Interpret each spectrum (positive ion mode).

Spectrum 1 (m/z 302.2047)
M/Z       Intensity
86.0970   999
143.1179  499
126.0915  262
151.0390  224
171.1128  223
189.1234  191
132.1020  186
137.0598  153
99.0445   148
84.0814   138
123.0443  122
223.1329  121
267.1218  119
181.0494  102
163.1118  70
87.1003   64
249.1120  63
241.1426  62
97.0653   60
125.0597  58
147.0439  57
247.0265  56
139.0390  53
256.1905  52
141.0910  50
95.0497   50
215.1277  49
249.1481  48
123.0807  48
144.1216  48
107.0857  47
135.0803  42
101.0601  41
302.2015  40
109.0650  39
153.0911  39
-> By mass alone: 132.1020 C6H14NO2+, 99.0445 C5H7O2+, 97.0653 C6H9O+, 95.0497 C6H7O+, 86.0970 C5H12N+, 84.0814 C5H10N+. Possible markers: 86.0970 (leucine or isoleucine immonium). Elutes at 2.3 min.

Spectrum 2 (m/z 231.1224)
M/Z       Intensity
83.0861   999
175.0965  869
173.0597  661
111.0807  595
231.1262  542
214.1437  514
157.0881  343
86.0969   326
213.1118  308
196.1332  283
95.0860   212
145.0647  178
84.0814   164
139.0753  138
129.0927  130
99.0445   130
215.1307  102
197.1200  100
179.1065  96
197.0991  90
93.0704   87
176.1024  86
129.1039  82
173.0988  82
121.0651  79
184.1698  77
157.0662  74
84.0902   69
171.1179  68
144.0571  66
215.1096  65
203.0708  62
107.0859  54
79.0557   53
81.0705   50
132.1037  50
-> Neutral losses: H2O to 213.1118. By mass alone: 111.0807 C7H11O+, 107.0859 C8H11+, 99.0445 C5H7O2+, 95.0860 C7H11+, 93.0704 C7H9+, 86.0969 C5H12N+, 84.0814 C5H10N+, 83.0861 C6H11+, 81.0705 C6H9+. Possible markers: 86.0969 (leucine or isoleucine immonium), 84.0814 (lysine or pipecolate immonium). Elutes at 2.2 min.

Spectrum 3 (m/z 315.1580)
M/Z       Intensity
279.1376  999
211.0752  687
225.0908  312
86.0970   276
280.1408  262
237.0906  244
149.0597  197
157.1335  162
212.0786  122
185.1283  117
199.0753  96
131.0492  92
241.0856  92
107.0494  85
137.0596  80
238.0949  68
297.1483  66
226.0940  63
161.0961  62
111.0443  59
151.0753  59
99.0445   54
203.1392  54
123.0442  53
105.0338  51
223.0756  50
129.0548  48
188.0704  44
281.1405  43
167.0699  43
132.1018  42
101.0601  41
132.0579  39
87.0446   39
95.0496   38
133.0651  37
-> Neutral losses: 2 H2O to 279.1376. By mass alone: 123.0442 C7H7O2+, 111.0443 C6H7O2+, 107.0494 C7H7O+, 99.0445 C5H7O2+, 86.0970 C5H12N+. Possible markers: 86.0970 (leucine or isoleucine immonium). Elutes at 2.4 min.

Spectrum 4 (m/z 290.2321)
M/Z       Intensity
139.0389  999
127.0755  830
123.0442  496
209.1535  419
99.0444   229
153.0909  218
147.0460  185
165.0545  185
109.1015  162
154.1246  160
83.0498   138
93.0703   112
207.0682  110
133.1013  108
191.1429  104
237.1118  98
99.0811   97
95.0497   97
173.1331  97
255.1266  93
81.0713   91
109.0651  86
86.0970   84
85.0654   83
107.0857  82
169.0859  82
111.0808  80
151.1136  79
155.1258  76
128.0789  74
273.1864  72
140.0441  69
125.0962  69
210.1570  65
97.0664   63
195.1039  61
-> By mass alone: 99.0811 C6H11O+, 86.0970 C5H12N+, 85.0654 C5H9O+, 83.0498 C5H7O+. Elutes at 2.2 min.

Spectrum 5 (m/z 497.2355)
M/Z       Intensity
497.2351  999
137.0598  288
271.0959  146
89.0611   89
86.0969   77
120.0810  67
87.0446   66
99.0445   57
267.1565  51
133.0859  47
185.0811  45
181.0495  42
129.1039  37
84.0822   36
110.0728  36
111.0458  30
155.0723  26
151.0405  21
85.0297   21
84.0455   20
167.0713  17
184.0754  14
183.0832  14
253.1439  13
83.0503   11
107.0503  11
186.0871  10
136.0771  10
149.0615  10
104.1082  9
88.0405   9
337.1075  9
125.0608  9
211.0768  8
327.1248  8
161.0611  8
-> By mass alone: 120.0810 C8H10N+, 99.0445 C5H7O2+, 87.0446 C4H7O2+, 86.0969 C5H12N+. Possible markers: 120.0810 (phenylalanine immonium). Elutes at 2.3 min.

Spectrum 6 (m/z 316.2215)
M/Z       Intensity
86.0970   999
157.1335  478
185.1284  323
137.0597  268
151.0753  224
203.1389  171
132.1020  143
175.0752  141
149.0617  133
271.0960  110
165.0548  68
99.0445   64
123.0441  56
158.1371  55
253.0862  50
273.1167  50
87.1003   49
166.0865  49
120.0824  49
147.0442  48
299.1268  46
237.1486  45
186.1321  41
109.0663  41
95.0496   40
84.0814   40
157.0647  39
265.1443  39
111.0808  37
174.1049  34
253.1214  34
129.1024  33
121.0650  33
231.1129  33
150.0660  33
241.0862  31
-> By mass alone: 132.1020 C6H14NO2+, 99.0445 C5H7O2+, 86.0970 C5H12N+. Possible markers: 86.0970 (leucine or isoleucine immonium). Elutes at 2.3 min.

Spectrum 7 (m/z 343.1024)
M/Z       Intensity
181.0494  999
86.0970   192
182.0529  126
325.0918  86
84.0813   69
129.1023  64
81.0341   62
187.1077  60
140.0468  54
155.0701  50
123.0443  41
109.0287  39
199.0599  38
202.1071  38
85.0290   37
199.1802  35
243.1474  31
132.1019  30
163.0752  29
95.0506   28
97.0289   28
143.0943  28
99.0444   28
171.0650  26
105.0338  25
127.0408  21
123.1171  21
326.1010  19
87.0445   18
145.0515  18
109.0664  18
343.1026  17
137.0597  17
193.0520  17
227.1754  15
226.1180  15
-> Neutral losses: C6H10O5 to 181.0494. By mass alone: 129.1023 C6H13N2O+, 86.0970 C5H12N+, 84.0813 C5H10N+, 81.0341 C5H5O+. Possible markers: 86.0970 (leucine or isoleucine immonium). Elutes at 2.2 min.

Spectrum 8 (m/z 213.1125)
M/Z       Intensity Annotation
213.1123  999       precursor
95.0860   798       C7H11+
167.0702  707       C9H11O3+ (loss of C2H6O)
154.1225  652
83.0861   381       C6H11+
107.0494  309       C7H7O+
111.0807  270       C7H11O+
175.0965  268       C8H15O4+ (loss of C3H2)
163.0752  240       C10H11O2+ (loss of CH6O2)
172.1330  239
155.1066  236       C9H15O2+ (loss of C2H2O2)
157.0857  187       C8H13O3+ (loss of C3H4O)
137.0961  185       C9H13O+ (loss of C2H4O3)
109.1015  163       C8H13+
93.0704   163       C7H9+
195.1020  156       C11H15O3+ (loss of H2O)
135.0805  137       C9H11O+ (loss of C2H6O3)
159.1018  111       C8H15O3+ (loss of C3H2O)
107.0859  93        C8H11+
168.0746  87
97.0651   85        C6H9O+
103.0394  81        C4H7O3+
153.0911  80        C9H13O2+ (loss of C2H4O2)
79.0549   79        C6H7+
81.0705   75        C6H9+
139.0753  72        C8H11O2+ (loss of C3H6O2)
135.1169  71        C10H15+ (loss of CH2O4)
121.1013  71        C9H13+ (loss of C2H4O4)
195.0898  70
109.0650  70        C7H9O+
119.0856  70        C9H11+ (loss of C2H6O4)
121.0651  69        C8H9O+ (loss of C3H8O3)
149.0962  68        C10H13O+ (loss of CH2O2 + H2O)
99.0445   64        C5H7O2+
86.0970   63
125.0961  60        C8H13O+ (loss of C3H4O3)
-> C11H17O4+; most likely C11H16O4 as [M+H]+. No structure assigned. Elutes at 2.3 min.
Chance of each structure for C11H16O4 [M+H]+: 4-(3-hydroxypropyl)-2,6-dimethoxyphenol, COc1cc(CCCO)cc(OC)c1O, p=0.14; other, p=0.86

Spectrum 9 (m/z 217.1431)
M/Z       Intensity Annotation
217.1432  999       precursor
97.1016   878       C7H13+
125.0962  590       C8H13O+ (loss of C3H8O3)
107.0859  361       C8H11+
79.0548   320       C6H7+
83.0861   289       C6H11+
81.0705   185       C6H9+
98.1050   92
83.0497   82        C5H7O+
143.1066  81        C8H15O2+ (loss of C3H6O2)
189.0910  68
156.1018  64
126.0995  64
175.0755  58
86.0969   57
157.0648  57
183.1018  57        C10H15O3+ (loss of CH6O)
199.1119  57
95.0869   55
101.0601  50        C5H9O2+
120.0810  47
159.0809  47
108.0894  43
102.0555  43
87.0446   38        C4H7O2+
95.0497   36        C6H7O+
131.0873  34
80.0590   33
129.0564  31
161.0984  30
105.0714  29
138.0930  27
143.0719  26
84.0902   26
201.0939  26
174.0691  26
-> Tentatively the lipid MG 8:1 (C11H20O4, [M+H]+). Elutes at 2.2 min.

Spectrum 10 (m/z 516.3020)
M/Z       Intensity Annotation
89.0602   999       C4H9O2+
133.0860  625       C6H13O3+
499.2746  467       C22H43O12+ (loss of NH3)
87.0446   422       C4H7O2+
99.0445   402       C5H7O2+
155.0702  292       C8H11O3+
111.0444  271       C6H7O2+
500.2784  161
177.1121  144       C8H17O4+
125.0599  103       C7H9O2+
86.0970   102
305.1597  91
83.0497   90        C5H7O+
131.0704  87        C6H11O3+
173.0811  86        C8H13O4+
195.1227  80        C8H19O5+
261.1338  72        C12H21O6+
287.1488  66
151.0985  63
199.0995  62
129.0564  60
95.0496   60        C6H7O+
137.0597  58        C8H9O2+
90.0637   57
175.0966  48        C8H15O4+
243.1264  47
134.0895  45
181.0496  44        C9H9O4+
129.1025  44
455.2499  43        C20H39O11+ (loss of C2H7NO)
239.1531  38
107.0718  37
349.1919  35
113.0611  34
411.2294  32
167.0728  31
-> Tentative composition C22H46NO12+. Elutes at 2.3 min.
Chance of each structure for C22H42O12 [M+NH4]+: OCCOCCOCCOCCOC1COC2C(OCCOCCOCCOCCO)COC12, p=0.28; O=C(CCCCC(=O)OCCOCCOCCOCCO)OCCOCCOCCOCCO, p=0.06; OCCOCCOCCOCCOCCOC1COC2C(OCCOCCOCCO)COC12 (in silico), p=0.03; other, p=0.63

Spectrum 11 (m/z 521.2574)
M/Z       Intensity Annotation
521.2565  999       precursor
211.0963  148       C11H15O4+
212.0999  12
86.0969   12
120.0808  8
85.0290   8         C4H5O2+
181.0496  6         C9H9O4+
97.0289   6         C5H5O2+
129.1023  5
-> C22H42NaO12+; most likely C22H42O12 as [M+Na]+. No structure assigned. This ion alone may not settle the call. Elutes at 2.2 min.

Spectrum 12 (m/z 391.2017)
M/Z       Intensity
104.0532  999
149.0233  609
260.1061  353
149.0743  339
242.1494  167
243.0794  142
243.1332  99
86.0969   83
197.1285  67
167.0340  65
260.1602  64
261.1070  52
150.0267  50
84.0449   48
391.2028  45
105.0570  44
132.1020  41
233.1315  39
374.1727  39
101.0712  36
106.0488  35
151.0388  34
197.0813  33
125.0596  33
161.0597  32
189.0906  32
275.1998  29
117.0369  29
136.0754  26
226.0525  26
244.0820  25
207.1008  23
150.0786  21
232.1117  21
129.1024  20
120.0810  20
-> By mass alone: 86.0969 C5H12N+. Candidate ion formulas, none certain: C16H31N4O5S+ (score 0.25, explains 100%). Elutes at 2.2 min.

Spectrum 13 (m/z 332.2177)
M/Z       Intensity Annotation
173.1284  999       C8H17N2O2+
86.0969   749       C5H12N+
201.1232  316       C9H17N2O3+
160.1331  195       C8H18NO2+
219.1338  153       C9H19N2O4+
174.1320  99
132.1019  96        C6H14NO2+
87.0558   73        C3H7N2O+
163.0753  47        C10H11O2+
137.0599  46        C8H9O2+
87.1003   41
147.0763  41        C5H11N2O3+
128.1071  41        C7H14NO+
202.1267  37
200.1029  36
167.0703  30
175.0714  30
247.1650  29
129.0658  21
164.0787  20
220.1371  20
149.0598  20
102.0554  19
116.0708  18
245.1855  18
183.1136  17
155.1175  17
181.0496  16
215.1270  16
332.2166  13        precursor
99.0445   12
189.0910  12
85.0402   10
84.0811   10
-> C15H30N3O5+; most likely C15H29N3O5 as [M+H]+. No structure assigned. Elutes at 2.3 min.

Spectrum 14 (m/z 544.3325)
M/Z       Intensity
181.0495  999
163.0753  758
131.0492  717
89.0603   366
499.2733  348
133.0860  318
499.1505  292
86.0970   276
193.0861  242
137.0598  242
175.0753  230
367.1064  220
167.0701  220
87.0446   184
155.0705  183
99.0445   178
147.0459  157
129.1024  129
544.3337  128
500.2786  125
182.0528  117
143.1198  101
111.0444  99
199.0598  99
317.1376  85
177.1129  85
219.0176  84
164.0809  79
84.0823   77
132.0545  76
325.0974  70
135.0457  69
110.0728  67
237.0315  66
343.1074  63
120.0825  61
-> Neutral losses: C2H7N to 499.2733. By mass alone: 155.0705 C8H11O3+, 133.0860 C6H13O3+, 129.1024 C6H13N2O+, 111.0444 C6H7O2+, 99.0445 C5H7O2+, 89.0603 C4H9O2+, 87.0446 C4H7O2+, 86.0970 C5H12N+. Possible markers: 133.0860 (polyethylene glycol unit), 89.0603 (polyethylene glycol unit), 86.0970 (leucine or isoleucine immonium). Elutes at 2.3 min.

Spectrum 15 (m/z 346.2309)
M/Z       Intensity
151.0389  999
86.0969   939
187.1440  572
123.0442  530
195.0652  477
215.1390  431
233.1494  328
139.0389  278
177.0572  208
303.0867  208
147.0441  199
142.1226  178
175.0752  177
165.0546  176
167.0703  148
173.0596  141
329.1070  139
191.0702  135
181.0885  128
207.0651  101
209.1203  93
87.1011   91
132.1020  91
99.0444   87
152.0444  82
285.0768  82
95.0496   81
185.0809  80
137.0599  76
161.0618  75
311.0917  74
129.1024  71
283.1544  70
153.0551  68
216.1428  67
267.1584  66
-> By mass alone: 132.1020 C6H14NO2+, 129.1024 C6H13N2O+, 123.0442 C7H7O2+, 99.0444 C5H7O2+, 95.0496 C6H7O+, 86.0969 C5H12N+. Possible markers: 86.0969 (leucine or isoleucine immonium). Elutes at 2.3 min.

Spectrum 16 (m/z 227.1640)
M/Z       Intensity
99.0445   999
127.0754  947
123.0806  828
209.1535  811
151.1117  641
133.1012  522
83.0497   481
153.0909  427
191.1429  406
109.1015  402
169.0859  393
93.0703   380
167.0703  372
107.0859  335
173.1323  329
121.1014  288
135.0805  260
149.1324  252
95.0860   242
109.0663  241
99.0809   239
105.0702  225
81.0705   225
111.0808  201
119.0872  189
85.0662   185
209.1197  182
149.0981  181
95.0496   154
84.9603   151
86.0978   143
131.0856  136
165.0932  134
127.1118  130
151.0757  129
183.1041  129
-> Neutral losses: H2O to 209.1535, 2 H2O to 191.1429, 3 H2O to 173.1323. By mass alone: 149.1324 C11H17+, 127.1118 C8H15O+, 127.0754 C7H11O2+, 123.0806 C8H11O+, 121.1014 C9H13+, 111.0808 C7H11O+, 109.1015 C8H13+, 107.0859 C8H11+, 99.0809 C6H11O+, 99.0445 C5H7O2+, 95.0860 C7H11+, 95.0496 C6H7O+, 93.0703 C7H9+, 83.0497 C5H7O+, 81.0705 C6H9+. Elutes at 2.2 min.

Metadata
Source: Homo sapiens
MS platform: Q Exactive
Preparation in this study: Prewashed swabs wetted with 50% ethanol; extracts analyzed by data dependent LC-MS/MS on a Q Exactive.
Material: skin and surface swab
Extract: 50% ethanol swab
Study: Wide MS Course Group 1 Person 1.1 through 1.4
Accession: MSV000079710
